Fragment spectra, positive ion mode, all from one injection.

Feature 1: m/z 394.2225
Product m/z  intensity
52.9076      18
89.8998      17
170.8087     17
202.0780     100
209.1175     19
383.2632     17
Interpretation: Tentative composition C21H32NO6+. Another ion of the same compound would help confirm this. Observed at 12.4 min. Collision energy 23.
Annotated peaks: 209.1175: C12H17O3+

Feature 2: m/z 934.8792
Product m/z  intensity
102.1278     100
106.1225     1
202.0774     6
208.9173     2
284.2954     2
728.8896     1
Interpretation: Tentative composition C59H116NO6+. Observed at 12.4 min. Collision energy 23.

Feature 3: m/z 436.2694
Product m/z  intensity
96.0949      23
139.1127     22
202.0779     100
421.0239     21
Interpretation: Tentative composition C24H38NO6+. Observed at 12.4 min. Collision energy 23.
Annotated peaks: 139.1127: C9H15O+

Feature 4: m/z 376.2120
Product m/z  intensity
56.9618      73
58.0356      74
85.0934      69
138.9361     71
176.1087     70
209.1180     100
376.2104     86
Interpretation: Tentative composition C21H30NO5+. This scan alone may not settle the call. Some main peaks are unassigned, so the spectrum may be mixed. Observed at 12.4 min. Collision energy 23.

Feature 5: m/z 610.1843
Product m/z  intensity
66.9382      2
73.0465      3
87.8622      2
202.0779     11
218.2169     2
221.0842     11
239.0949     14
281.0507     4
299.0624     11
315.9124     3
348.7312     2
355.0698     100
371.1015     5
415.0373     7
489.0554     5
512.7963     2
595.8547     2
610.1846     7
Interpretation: Likely siloxane background ion. Observed at 12.4 min. Collision energy 23.

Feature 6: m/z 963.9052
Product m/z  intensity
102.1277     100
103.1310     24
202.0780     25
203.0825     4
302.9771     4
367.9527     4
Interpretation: Tentative composition C60H119N2O6+. Another ion of the same compound would help confirm this. Observed at 12.4 min. Collision energy 23.
Annotated peaks: 102.1277: C6H16N+

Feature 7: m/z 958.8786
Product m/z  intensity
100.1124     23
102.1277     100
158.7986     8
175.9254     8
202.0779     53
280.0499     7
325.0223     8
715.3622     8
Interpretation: Tentative composition C61H116NO6+. Observed at 12.4 min. Collision energy 23.
Annotated peaks: 102.1277: C6H16N+; 100.1124: C6H14N+

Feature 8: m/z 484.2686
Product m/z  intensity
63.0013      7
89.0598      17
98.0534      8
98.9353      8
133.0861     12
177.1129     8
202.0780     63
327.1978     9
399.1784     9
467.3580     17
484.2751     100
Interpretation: No annotation. Observed at 12.4 min. Collision energy 23.

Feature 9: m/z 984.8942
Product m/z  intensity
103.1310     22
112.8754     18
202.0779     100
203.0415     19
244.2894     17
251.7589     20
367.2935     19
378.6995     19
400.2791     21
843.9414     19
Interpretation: Tentative composition C63H118NO6+. Observed at 12.4 min. Collision energy 23.

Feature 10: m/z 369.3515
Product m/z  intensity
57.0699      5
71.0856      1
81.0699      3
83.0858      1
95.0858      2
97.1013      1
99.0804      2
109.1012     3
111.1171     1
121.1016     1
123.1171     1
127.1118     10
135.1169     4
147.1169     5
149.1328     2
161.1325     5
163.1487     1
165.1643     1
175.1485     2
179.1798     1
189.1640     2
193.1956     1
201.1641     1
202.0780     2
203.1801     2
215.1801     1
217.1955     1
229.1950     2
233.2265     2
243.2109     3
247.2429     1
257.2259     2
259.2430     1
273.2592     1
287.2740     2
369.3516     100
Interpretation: Composition C27H45+; not identified further. Observed at 12.5 min. Collision energy 23.
Annotated peaks: 369.3516: C27H45+ (precursor); 287.2740: C21H35+; 257.2259: C19H29+; 247.2429: C18H31+; 243.2109: C18H27+; 233.2265: C17H29+; 229.1950: C17H25+; 217.1955: C16H25+; 215.1801: C16H23+; 203.1801: C15H23+; 201.1641: C15H21+; 193.1956: C14H25+; 189.1640: C14H21+; 179.1798: C13H23+; 175.1485: C13H19+; 165.1643: C12H21+; 163.1487: C12H19+; 161.1325: C12H17+; 149.1328: C11H17+; 147.1169: C11H15+; 135.1169: C10H15+; 123.1171: C9H15+; 121.1016: C9H13+; 111.1171: C8H15+; 109.1012: C8H13+; 97.1013: C7H13+; 95.0858: C7H11+; 83.0858: C6H11+; 81.0699: C6H9+; 71.0856: C5H11+; 57.0699: C4H9+

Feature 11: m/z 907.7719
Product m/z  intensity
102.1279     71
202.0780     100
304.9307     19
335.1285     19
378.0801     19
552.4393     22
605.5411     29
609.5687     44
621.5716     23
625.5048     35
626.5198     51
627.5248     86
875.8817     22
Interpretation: Composition C57H104NaO6+; not identified further. This scan alone may not settle the call. Some main peaks are unassigned, so the spectrum may be mixed. Observed at 12.5 min. Collision energy 23.

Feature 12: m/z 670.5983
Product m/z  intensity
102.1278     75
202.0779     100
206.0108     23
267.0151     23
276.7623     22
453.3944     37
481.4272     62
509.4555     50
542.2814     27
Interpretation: Composition C40H80NO6+; not identified further. Observed at 12.5 min. Collision energy 23.

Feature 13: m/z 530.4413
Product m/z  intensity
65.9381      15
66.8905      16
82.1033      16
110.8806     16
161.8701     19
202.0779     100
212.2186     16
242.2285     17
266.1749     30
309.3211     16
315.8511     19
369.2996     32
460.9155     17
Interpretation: Tentative composition C30H60NO6+. This scan alone may not settle the call. Observed at 12.5 min. Collision energy 23.

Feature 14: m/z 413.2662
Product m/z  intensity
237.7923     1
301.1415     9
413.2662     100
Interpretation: Tentatively Diisooctyl phthalate, CC(C)CCCCCOC(=O)c1ccccc1C(=O)OCCCCCC(C)C or a related isomer (C24H38O4, [M+Na]+). Likely class: Benzene and substituted derivatives. This scan alone may not settle the call. Observed at 12.5 min. Collision energy 23.
Chance of each structure for C24H38O4 [M+Na]+: Dioctyl Phthalate, CCCCCCCCOC(=O)c1ccccc1C(=O)OCCCCCCCC: 0.30; Diisooctyl phthalate, CC(C)CCCCCOC(=O)c1ccccc1C(=O)OCCCCCC(C)C: 0.17; CCCCCCC(C)OC(=O)c1ccccc1C(=O)OC(C)CCCCCC: 0.05; something else: 0.48
Annotated peaks: 413.2662: C24H38NaO4+ (precursor); 301.1415: C16H22NaO4+

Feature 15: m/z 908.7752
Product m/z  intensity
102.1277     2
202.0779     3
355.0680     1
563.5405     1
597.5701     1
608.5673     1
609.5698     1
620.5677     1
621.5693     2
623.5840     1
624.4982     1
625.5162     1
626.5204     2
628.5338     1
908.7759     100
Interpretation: Composition C57H104NaO6+; not identified further. The selected precursor is its M+1 isotope peak. Observed at 12.5 min. Collision energy 23.

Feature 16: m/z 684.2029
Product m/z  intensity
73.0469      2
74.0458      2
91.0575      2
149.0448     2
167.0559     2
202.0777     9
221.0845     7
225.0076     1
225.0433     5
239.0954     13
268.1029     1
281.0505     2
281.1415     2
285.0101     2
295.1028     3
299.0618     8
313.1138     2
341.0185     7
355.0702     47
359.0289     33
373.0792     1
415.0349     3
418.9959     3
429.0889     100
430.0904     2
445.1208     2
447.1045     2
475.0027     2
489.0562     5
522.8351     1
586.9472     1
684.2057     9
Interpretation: Likely siloxane background ion. Observed at 12.5 min. Collision energy 23.

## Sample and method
Sample origin: Homo sapiens
Mass spectrometer: Thermo Orbitrap Exploris 240
Preparation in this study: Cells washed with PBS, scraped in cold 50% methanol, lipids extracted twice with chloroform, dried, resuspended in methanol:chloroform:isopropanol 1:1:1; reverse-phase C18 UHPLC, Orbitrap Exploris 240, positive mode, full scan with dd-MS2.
Material: cultured fibroblast cells
Strain: HFF-hTERT fibroblasts
Time: 24 hours post infection
Treatment: HCMV infection (TB40/E-GFP)
This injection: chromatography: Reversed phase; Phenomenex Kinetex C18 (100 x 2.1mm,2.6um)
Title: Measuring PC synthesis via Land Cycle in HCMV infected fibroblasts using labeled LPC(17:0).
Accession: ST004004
